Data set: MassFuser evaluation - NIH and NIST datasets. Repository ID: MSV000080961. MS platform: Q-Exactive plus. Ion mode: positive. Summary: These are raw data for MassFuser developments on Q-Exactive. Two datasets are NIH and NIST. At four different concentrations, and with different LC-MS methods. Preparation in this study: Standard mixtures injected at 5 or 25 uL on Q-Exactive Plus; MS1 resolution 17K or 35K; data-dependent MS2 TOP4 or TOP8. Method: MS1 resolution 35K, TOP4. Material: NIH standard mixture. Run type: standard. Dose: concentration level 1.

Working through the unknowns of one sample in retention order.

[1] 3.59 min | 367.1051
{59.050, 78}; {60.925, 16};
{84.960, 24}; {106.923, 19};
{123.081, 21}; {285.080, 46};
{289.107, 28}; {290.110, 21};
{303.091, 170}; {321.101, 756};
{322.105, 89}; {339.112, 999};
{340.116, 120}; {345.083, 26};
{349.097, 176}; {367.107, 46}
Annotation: Tentative formulas, best first: C17H20ClN2O5+ (72% of fragment height); C14H23O9S+ (68% of fragment height). If right, neutral C17H19ClN2O5, [M+H]+. If C17H20ClN2O5+: assigned ions: 349.097 C17H18ClN2O4+, 339.112 C16H20ClN2O4+, 321.101 C16H18ClN2O3+, 303.091 C16H16ClN2O2+, 285.080 C16H14ClN2O+, 59.050 C3H7O+. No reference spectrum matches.

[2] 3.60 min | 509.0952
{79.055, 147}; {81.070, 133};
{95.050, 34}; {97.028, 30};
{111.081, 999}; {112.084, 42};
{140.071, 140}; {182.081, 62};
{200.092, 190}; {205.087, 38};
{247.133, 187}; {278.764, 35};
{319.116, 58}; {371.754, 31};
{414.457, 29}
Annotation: By mass alone: 140.071 C7H10NO2+, 111.081 C7H11O+, 81.070 C6H9+, 79.055 C6H7+. No formula scored well. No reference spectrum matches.

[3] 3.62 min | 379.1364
{79.054, 70} [C6H7+]; {81.070, 89} [C6H9+];
{95.049, 30}; {97.028, 41} [C5H5O2+ from *C1CC=CC(=O)O1];
{111.080, 515} [C7H11O+]; {112.084, 19};
{117.070, 23}; {135.081, 15};
{145.065, 43} [C10H9O+]; {149.021, 131} [C6H6NaO3+];
{159.081, 22}; {163.075, 32};
{187.076, 16}; {193.047, 36};
{205.086, 25}; {223.097, 27};
{259.094, 36}; {275.126, 29};
{287.089, 50} [C14H16NaO5+ (loss of C3H8O3)]; {319.115, 999} [C15H20NaO6+ (loss of C2H4O2)];
{320.118, 91}; {379.137, 539} [C17H24NaO8+ precursor]
Annotation: Likely COC(C=CC(OC(C)=O)C(C)OC(C)=O)C(O)C1CC=CC(=O)O1 (C17H24O8, [M+Na]+). Class: Carboxylic acids and derivatives.
Chance of each structure for C17H24O8 [M+Na]+: 0.84 COC(C=CC(OC(C)=O)C(C)OC(C)=O)C(O)C1CC=CC(=O)O1; 0.16 none of these
